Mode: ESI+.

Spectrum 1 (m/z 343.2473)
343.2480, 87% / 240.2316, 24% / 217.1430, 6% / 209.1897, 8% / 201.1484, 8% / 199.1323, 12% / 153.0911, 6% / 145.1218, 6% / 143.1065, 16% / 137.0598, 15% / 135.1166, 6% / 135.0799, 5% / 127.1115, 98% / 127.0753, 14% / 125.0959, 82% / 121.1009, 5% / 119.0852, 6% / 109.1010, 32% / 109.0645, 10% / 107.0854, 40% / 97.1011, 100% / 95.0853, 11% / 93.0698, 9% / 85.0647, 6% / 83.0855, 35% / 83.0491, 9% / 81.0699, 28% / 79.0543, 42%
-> Ion formula probably C19H35O5+. RT 5.3 min.
Peaks:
- 79.0543 C6H7+
- 81.0699 C6H9+
- 83.0491 C5H7O+
- 83.0855 C6H11+
- 85.0647 C5H9O+
- 93.0698 C7H9+
- 95.0853 C7H11+
- 97.1011 C7H13+
- 107.0854 C8H11+
- 109.0645 C7H9O+
- 109.1010 C8H13+
- 119.0852 C9H11+
- 121.1009 C9H13+
- 127.0753 C7H11O2+
- 127.1115 C8H15O+
- 135.1166 C10H15+
- 137.0598 C8H9O2+
- 143.1065 C8H15O2+
- 145.1218 C8H17O2+
- 153.0911 C9H13O2+
- 199.1323 C11H19O3+
- 201.1484 C11H21O3+
- 209.1897 C14H25O+
- 217.1430 C11H21O4+
- 343.2480 C19H35O5+ precursor

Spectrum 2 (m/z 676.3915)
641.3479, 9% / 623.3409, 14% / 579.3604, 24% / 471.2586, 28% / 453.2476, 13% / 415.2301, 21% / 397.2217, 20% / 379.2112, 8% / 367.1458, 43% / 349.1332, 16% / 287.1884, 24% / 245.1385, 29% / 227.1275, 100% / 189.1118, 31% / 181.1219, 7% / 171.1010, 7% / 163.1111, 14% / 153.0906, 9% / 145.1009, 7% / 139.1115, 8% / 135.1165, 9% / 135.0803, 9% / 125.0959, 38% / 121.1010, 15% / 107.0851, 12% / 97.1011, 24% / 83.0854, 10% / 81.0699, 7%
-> By mass alone: 145.1009 C11H13+, 139.1115 C9H15O+, 135.1165 C10H15+, 121.1010 C9H13+, 107.0851 C8H11+, 97.1011 C7H13+, 83.0854 C6H11+, 81.0699 C6H9+. RT 5.2 min.

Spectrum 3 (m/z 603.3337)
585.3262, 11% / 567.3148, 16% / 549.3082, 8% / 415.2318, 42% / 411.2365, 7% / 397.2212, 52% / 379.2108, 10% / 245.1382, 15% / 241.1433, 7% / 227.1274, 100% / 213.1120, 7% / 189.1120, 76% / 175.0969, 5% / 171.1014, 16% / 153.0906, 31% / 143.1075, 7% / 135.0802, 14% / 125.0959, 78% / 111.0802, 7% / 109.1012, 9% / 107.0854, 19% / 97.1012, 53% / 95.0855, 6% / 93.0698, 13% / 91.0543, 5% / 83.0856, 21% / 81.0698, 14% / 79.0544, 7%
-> Ion formula probably C30H51O12+. RT 5.2 min.
Peaks:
- 79.0544 C6H7+
- 81.0698 C6H9+
- 83.0856 C6H11+
- 91.0543 C7H7+
- 93.0698 C7H9+
- 95.0855 C7H11+
- 97.1012 C7H13+
- 107.0854 C8H11+
- 109.1012 C8H13+
- 111.0802 C7H11O+
- 153.0906 C9H13O2+
- 171.1014 C9H15O3+
- 175.0969 C8H15O4+
- 189.1120 C9H17O4+
- 213.1120 C11H17O4+
- 227.1274 C12H19O4+
- 241.1433 C13H21O4+
- 245.1382 C12H21O5+
- 379.2108 C21H31O6+
- 397.2212 C21H33O7+
- 411.2365 C22H35O7+
- 415.2318 C21H35O8+
- 567.3148 C30H47O10+ loss of 2 H2O
- 585.3262 C30H49O11+ loss of H2O

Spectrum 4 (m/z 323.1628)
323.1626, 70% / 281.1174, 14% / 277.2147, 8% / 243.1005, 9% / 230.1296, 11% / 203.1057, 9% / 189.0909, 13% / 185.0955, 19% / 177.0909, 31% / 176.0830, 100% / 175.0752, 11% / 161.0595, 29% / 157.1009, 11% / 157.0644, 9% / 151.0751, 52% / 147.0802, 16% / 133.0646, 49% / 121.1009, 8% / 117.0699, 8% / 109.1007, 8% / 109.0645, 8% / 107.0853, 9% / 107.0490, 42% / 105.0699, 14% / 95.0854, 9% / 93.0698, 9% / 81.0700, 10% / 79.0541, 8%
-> By mass alone: 157.1009 C12H13+, 121.1009 C9H13+, 117.0699 C9H9+, 109.1007 C8H13+, 109.0645 C7H9O+, 107.0853 C8H11+, 107.0490 C7H7O+, 105.0699 C8H9+, 95.0854 C7H11+, 93.0698 C7H9+, 81.0700 C6H9+, 79.0541 C6H7+. Ranked ion formulas (unconfirmed): C21H23O3+, score 0.50. RT 5.3 min.

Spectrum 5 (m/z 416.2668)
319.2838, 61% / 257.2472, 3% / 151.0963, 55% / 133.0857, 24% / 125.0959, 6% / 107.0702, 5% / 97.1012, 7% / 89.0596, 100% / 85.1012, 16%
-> [M+NH4]+ of C18H38O7S; a weak lead is 2-[2-(2-dodecoxyethoxy)ethoxy]ethyl hydrogen sulfate, CCCCCCCCCCCCOCCOCCOCCOS(=O)(=O)O or something close to it. Estimated probability 0.69. RT 5.3 min.
Chance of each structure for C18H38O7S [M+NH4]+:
- 2-[2-(2-dodecoxyethoxy)ethoxy]ethyl hydrogen sulfate, CCCCCCCCCCCCOCCOCCOCCOS(=O)(=O)O 0.69
- other 0.31
Peaks:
- 85.1012 C6H13+
- 89.0596 C4H9O2+
- 97.1012 C7H13+
- 107.0702 C4H11O3+
- 133.0857 C6H13O3+
- 151.0963 C6H15O4+
- 319.2838 C18H39O4+ loss of H3NO3S

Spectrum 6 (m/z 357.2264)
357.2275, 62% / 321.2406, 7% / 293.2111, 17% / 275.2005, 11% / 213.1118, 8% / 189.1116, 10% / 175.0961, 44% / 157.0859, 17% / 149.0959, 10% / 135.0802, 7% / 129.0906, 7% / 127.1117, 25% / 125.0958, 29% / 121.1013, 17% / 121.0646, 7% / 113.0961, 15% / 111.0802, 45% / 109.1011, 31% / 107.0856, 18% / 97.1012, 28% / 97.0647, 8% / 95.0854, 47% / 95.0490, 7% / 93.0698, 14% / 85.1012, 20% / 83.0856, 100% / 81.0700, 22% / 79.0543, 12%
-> Ion C19H33O6+, likely [M+H]+ of C19H32O6; structure open. A better scan would help confirm this. Estimated probability 0.74. RT 5.2 min.
Peaks:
- 79.0543 C6H7+
- 81.0700 C6H9+
- 83.0856 C6H11+
- 85.1012 C6H13+
- 93.0698 C7H9+
- 95.0490 C6H7O+
- 95.0854 C7H11+
- 97.0647 C6H9O+
- 97.1012 C7H13+
- 107.0856 C8H11+
- 109.1011 C8H13+
- 111.0802 C7H11O+
- 113.0961 C7H13O+
- 121.0646 C8H9O+
- 121.1013 C9H13+
- 127.1117 C8H15O+
- 129.0906 C7H13O2+
- 149.0959 C10H13O+
- 157.0859 C8H13O3+
- 175.0961 C8H15O4+
- 189.1116 C9H17O4+
- 213.1118 C11H17O4+
- 275.2005 C18H27O2+ loss of CH6O4
- 293.2111 C18H29O3+ loss of CH2O2 + H2O
- 357.2275 C19H33O6+ precursor

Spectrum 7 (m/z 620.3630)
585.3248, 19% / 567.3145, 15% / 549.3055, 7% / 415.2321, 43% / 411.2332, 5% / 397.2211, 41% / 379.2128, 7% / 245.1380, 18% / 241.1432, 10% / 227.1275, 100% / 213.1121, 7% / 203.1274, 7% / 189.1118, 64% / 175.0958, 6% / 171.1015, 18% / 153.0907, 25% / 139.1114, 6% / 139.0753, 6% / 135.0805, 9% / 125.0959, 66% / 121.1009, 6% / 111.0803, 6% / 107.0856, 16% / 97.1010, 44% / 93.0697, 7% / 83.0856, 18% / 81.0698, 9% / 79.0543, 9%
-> Ion formula probably C30H54NO12+. RT 5.2 min.
Peaks:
- 79.0543 C6H7+
- 81.0698 C6H9+
- 83.0856 C6H11+
- 93.0697 C7H9+
- 97.1010 C7H13+
- 107.0856 C8H11+
- 111.0803 C7H11O+
- 121.1009 C9H13+
- 139.0753 C8H11O2+
- 139.1114 C9H15O+
- 153.0907 C9H13O2+
- 171.1015 C9H15O3+
- 175.0958 C8H15O4+
- 189.1118 C9H17O4+
- 203.1274 C10H19O4+
- 213.1121 C11H17O4+
- 227.1275 C12H19O4+
- 241.1432 C13H21O4+
- 245.1380 C12H21O5+
- 397.2211 C21H33O7+
- 415.2321 C21H35O8+
- 549.3055 C30H45O9+ loss of H9NO3
- 567.3145 C30H47O10+ loss of 2 H2O + NH3
- 585.3248 C30H49O11+ loss of H2O + NH3

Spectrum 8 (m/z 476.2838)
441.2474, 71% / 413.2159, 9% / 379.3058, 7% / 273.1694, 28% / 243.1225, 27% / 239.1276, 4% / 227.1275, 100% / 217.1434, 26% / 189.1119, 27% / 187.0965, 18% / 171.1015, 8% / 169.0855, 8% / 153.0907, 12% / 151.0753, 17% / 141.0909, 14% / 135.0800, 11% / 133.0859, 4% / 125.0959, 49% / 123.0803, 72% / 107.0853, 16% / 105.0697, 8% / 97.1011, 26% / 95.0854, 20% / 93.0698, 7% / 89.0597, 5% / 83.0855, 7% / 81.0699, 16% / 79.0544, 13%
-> Neutral losses: H2O + NH3 to 441.2474. By mass alone: 171.1015 C9H15O3+, 141.0909 C8H13O2+, 123.0803 C8H11O+, 107.0853 C8H11+, 105.0697 C8H9+, 97.1011 C7H13+, 95.0854 C7H11+, 93.0698 C7H9+, 89.0597 C4H9O2+, 83.0855 C6H11+, 81.0699 C6H9+, 79.0544 C6H7+. Ranked ion formulas (unconfirmed): C23H42NO9+, score 0.39. RT 5.1 min.

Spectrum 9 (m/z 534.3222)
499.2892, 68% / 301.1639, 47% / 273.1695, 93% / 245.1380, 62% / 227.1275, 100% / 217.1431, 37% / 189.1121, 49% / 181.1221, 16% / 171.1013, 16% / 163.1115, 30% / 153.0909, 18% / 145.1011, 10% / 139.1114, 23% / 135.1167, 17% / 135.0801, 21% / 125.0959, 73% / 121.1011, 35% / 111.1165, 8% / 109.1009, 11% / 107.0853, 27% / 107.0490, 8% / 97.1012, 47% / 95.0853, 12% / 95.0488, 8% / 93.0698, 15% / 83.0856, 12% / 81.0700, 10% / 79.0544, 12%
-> By mass alone: 171.1013 C9H15O3+, 163.1115 C11H15O+, 145.1011 C11H13+, 139.1114 C9H15O+, 135.1167 C10H15+, 121.1011 C9H13+, 111.1165 C8H15+, 109.1009 C8H13+, 107.0853 C8H11+, 107.0490 C7H7O+, 97.1012 C7H13+, 95.0853 C7H11+, 95.0488 C6H7O+, 93.0698 C7H9+, 83.0856 C6H11+, 81.0700 C6H9+, 79.0544 C6H7+. Ranked ion formulas (unconfirmed): C30H48NO5S+, score 0.08. RT 5.1 min.

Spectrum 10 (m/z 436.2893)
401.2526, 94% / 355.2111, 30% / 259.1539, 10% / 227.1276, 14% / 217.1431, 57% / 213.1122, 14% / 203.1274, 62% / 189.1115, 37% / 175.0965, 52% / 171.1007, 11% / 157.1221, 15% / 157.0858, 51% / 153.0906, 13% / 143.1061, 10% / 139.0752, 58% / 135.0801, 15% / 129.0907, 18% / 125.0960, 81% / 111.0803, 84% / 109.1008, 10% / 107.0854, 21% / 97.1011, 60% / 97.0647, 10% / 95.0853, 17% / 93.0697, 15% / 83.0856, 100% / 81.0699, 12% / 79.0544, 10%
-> Ion formula probably C21H42NO8+. RT 5.1 min.
Peaks:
- 79.0544 C6H7+
- 81.0699 C6H9+
- 83.0856 C6H11+
- 93.0697 C7H9+
- 95.0853 C7H11+
- 97.0647 C6H9O+
- 97.1011 C7H13+
- 107.0854 C8H11+
- 109.1008 C8H13+
- 111.0803 C7H11O+
- 129.0907 C7H13O2+
- 139.0752 C8H11O2+
- 143.1061 C8H15O2+
- 153.0906 C9H13O2+
- 157.0858 C8H13O3+
- 157.1221 C9H17O2+
- 171.1007 C9H15O3+
- 175.0965 C8H15O4+
- 189.1115 C9H17O4+
- 203.1274 C10H19O4+
- 213.1122 C11H17O4+
- 217.1431 C11H21O4+
- 227.1276 C12H19O4+
- 259.1539 C13H23O5+
- 355.2111 C19H31O6+ loss of C2H11NO2
- 401.2526 C21H37O7+ loss of H2O + NH3

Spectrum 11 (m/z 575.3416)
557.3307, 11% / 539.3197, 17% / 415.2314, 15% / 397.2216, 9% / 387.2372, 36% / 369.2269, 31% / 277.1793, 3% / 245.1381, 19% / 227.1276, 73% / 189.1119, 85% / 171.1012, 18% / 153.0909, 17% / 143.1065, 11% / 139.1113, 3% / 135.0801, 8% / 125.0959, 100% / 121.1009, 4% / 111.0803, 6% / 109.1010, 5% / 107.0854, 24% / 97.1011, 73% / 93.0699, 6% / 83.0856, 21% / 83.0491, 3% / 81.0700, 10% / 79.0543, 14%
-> Ion formula probably C29H51O11+. RT 5.1 min.
Peaks:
- 79.0543 C6H7+
- 81.0700 C6H9+
- 83.0856 C6H11+
- 93.0699 C7H9+
- 97.1011 C7H13+
- 107.0854 C8H11+
- 109.1010 C8H13+
- 111.0803 C7H11O+
- 143.1065 C8H15O2+
- 153.0909 C9H13O2+
- 171.1012 C9H15O3+
- 189.1119 C9H17O4+
- 227.1276 C12H19O4+
- 245.1381 C12H21O5+
- 369.2269 C20H33O6+
- 387.2372 C20H35O7+
- 397.2216 C21H33O7+
- 415.2314 C21H35O8+
- 539.3197 C29H47O9+ loss of 2 H2O
- 557.3307 C29H49O10+ loss of H2O

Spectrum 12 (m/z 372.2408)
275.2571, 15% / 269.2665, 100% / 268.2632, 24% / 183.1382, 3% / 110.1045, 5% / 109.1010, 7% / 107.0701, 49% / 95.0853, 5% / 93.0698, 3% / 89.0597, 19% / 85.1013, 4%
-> Ion formula probably C16H38NO6S+. A better scan would help confirm this. RT 5.3 min.

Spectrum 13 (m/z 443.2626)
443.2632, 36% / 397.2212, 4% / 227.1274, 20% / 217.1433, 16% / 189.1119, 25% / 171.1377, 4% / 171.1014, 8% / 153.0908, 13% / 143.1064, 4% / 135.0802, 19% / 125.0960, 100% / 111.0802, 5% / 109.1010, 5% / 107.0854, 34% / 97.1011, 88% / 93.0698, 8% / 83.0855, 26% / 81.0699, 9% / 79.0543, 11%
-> Ion formula probably C23H39O8+. Estimated probability 0.78. RT 5.1 min.
Peaks:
- 79.0543 C6H7+
- 81.0699 C6H9+
- 83.0855 C6H11+
- 93.0698 C7H9+
- 97.1011 C7H13+
- 107.0854 C8H11+
- 109.1010 C8H13+
- 111.0802 C7H11O+
- 143.1064 C8H15O2+
- 153.0908 C9H13O2+
- 171.1014 C9H15O3+
- 171.1377 C10H19O2+
- 189.1119 C9H17O4+
- 217.1433 C11H21O4+
- 227.1274 C12H19O4+
- 443.2632 C23H39O8+ precursor

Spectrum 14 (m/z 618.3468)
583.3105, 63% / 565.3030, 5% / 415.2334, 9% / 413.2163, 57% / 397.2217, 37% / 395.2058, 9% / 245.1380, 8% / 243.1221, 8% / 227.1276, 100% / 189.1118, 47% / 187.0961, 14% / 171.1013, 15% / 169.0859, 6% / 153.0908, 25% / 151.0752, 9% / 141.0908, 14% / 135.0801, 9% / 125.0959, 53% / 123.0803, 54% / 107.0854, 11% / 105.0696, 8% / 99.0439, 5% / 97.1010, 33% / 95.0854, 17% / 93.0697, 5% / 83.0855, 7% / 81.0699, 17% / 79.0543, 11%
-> Neutral losses: H2O + NH3 to 583.3105. Ranked ion formulas (unconfirmed): C30H52NO12+, score 0.53. Assuming C30H52NO12+: peaks explained: 583.3105 C30H47O11+, 415.2334 C21H35O8+, 413.2163 C21H33O8+, 397.2217 C21H33O7+, 395.2058 C21H31O7+, 245.1380 C12H21O5+, 243.1221 C12H19O5+, 227.1276 C12H19O4+, 189.1118 C9H17O4+, 187.0961 C9H15O4+, 171.1013 C9H15O3+, 169.0859 C9H13O3+, 153.0908 C9H13O2+, 151.0752 C9H11O2+, 141.0908 C8H13O2+, 123.0803 C8H11O+, 107.0854 C8H11+, 105.0696 C8H9+, 99.0439 C5H7O2+, 97.1010 C7H13+, 95.0854 C7H11+, 93.0697 C7H9+, 83.0855 C6H11+, 81.0699 C6H9+, 79.0543 C6H7+. RT 5.1 min.

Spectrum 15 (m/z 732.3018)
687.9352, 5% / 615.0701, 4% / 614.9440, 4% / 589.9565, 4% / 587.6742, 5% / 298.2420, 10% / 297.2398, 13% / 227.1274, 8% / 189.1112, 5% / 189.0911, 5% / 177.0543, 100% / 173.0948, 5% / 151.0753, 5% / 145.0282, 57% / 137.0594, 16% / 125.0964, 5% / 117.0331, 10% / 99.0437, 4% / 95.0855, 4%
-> Tentatively COc1cc(C=CC(=O)OCC(Cc2ccc(O)c(OC)c2)C(COC(=O)C=Cc2ccc(O)c(OC)c2)Cc2ccc(O)c(OC)c2)ccc1O (C40H42O12, [M+NH4]+). Estimated probability 0.61. RT 5.3 min.
Chance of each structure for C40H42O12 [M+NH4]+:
- COc1cc(C=CC(=O)OCC(Cc2ccc(O)c(OC)c2)C(COC(=O)C=Cc2ccc(O)c(OC)c2)Cc2ccc(O)c(OC)c2)ccc1O 0.61
- COc1ccc(C=CC(=O)OCC(Cc2ccc(O)c(OC)c2)C(COC(=O)C=Cc2ccc(O)c(OC)c2)Cc2ccc(O)c(OC)c2)cc1O 0.07
- other 0.32
Peaks:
- 117.0331 C8H5O+
- 137.0594 C8H9O2+
- 145.0282 C9H5O2+
- 151.0753 C9H11O2+
- 177.0543 C10H9O3+
- 189.0911 C12H13O2+
- 189.1112 C9H17O4+
- 227.1274 C12H19O4+

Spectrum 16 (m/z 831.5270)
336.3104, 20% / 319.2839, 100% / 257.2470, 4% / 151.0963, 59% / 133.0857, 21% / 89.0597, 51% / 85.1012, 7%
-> By mass alone: 133.0857 C6H13O3+, 89.0597 C4H9O2+, 85.1012 C6H13+. Possible markers: 133.0857 (polyethylene glycol unit), 89.0597 (polyethylene glycol unit). RT 5.4 min.

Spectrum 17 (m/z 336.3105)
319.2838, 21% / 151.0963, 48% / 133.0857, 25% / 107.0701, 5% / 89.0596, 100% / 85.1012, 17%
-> Likely Triethylene Glycol Monododecyl Ether, CCCCCCCCCCCCOCCOCCOCCO or a close isomer (C18H38O4, [M+NH4]+). Likely class: Organooxygen compounds. Estimated probability 0.72. RT 5.4 min.
Chance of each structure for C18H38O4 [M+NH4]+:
- Triethylene Glycol Monododecyl Ether, CCCCCCCCCCCCOCCOCCOCCO 0.72
- 2-[2-[2-(10-methylundecoxy)ethoxy]ethoxy]ethanol, CC(C)CCCCCCCCCOCCOCCOCCO 0.06
- 2-[2-[2-(3-methylundecoxy)ethoxy]ethoxy]ethanol, CCCCCCCCC(C)CCOCCOCCOCCO 0.05
- 2-[2-[2-(9-methylundecoxy)ethoxy]ethoxy]ethanol, CCC(C)CCCCCCCCOCCOCCOCCO 0.04
- 2-[2-[2-(5-methylundecoxy)ethoxy]ethoxy]ethanol, CCCCCCC(C)CCCCOCCOCCOCCO 0.03
- other 0.10
Peaks:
- 85.1012 C6H13+
- 107.0701 C4H11O3+
- 151.0963 C6H15O4+
- 319.2838 C18H39O4+ loss of NH3

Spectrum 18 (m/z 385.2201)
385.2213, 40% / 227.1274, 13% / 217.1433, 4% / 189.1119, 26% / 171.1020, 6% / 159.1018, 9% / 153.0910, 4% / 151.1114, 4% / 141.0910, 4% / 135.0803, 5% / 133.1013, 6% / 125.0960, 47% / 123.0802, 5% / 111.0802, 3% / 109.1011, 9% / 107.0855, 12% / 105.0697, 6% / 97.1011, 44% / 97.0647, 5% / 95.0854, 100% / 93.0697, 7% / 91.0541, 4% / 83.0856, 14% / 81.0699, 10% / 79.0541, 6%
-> By mass alone: 171.1020 C9H15O3+, 159.1018 C8H15O3+, 133.1013 C10H13+, 123.0802 C8H11O+, 109.1011 C8H13+, 107.0855 C8H11+, 105.0697 C8H9+, 97.1011 C7H13+, 95.0854 C7H11+, 93.0697 C7H9+, 83.0856 C6H11+, 81.0699 C6H9+, 79.0541 C6H7+. Ranked ion formulas (unconfirmed): C20H33O7+, score 0.40. RT 5.2 min.

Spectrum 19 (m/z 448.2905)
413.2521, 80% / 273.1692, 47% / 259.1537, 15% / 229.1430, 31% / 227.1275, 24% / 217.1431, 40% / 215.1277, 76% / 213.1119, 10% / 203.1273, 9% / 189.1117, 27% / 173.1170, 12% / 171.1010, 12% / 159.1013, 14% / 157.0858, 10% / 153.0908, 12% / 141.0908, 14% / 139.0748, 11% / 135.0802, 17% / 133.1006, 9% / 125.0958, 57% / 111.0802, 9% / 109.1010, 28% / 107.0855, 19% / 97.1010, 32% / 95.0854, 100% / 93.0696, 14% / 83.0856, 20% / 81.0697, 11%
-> Ion formula probably C22H42NO8+. Estimated probability 0.62. RT 5.3 min.
Peaks:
- 81.0697 C6H9+
- 83.0856 C6H11+
- 93.0696 C7H9+
- 95.0854 C7H11+
- 97.1010 C7H13+
- 107.0855 C8H11+
- 109.1010 C8H13+
- 111.0802 C7H11O+
- 133.1006 C10H13+
- 139.0748 C8H11O2+
- 141.0908 C8H13O2+
- 153.0908 C9H13O2+
- 157.0858 C8H13O3+
- 159.1013 C8H15O3+
- 171.1010 C9H15O3+
- 173.1170 C9H17O3+
- 189.1117 C9H17O4+
- 203.1273 C10H19O4+
- 213.1119 C11H17O4+
- 215.1277 C11H19O4+
- 217.1431 C11H21O4+
- 227.1275 C12H19O4+
- 229.1430 C12H21O4+
- 259.1537 C13H23O5+
- 273.1692 C14H25O5+
- 413.2521 C22H37O7+ loss of H2O + NH3

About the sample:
Organism listed for the study: Homo sapiens
Acquired on: Q Exactive
Sample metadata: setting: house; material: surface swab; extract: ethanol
Project: Homechem LCMS data
Keywords: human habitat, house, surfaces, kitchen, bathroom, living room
